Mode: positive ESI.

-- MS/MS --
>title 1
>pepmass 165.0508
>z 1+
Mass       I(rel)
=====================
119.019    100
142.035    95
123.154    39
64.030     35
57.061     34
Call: Likely magnesium adduct ion: MgC6H9N2O2+. This scan alone may not settle the call. (p = 0.92). Elutes at 109 s. Energy setting: 30.

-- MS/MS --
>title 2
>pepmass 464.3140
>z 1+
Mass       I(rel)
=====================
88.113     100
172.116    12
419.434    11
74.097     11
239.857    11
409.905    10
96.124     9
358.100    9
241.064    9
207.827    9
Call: Likely the lipid LPE O-18:2 (C23H46NO6P, [M+H]+). This scan alone may not settle the call. (p = 0.84). Elutes at 110 s. Energy setting: 30.
Peak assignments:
m/z 241.064 C11H14O4P+
m/z 88.113 C5H14N+
m/z 74.097 C4H12N+

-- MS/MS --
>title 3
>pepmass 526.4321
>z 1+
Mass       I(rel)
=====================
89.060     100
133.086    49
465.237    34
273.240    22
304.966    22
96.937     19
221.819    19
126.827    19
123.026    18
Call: Composition C27H60NO8+; not identified further. This scan alone may not settle the call. Much of the strong signal is not assigned to this ion. Elutes at 110 s. Energy setting: 30.

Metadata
Organism or sample type: Homo sapiens
Mass spectrometer: Thermo Q Exactive Orbitrap
Study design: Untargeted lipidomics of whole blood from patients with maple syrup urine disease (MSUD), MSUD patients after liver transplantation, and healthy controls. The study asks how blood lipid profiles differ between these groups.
Run details: method: reversed-phase C18, positive mode; material: whole blood; extract: methanol; clinical group: maple syrup urine disease; disease state: MSUD
Study: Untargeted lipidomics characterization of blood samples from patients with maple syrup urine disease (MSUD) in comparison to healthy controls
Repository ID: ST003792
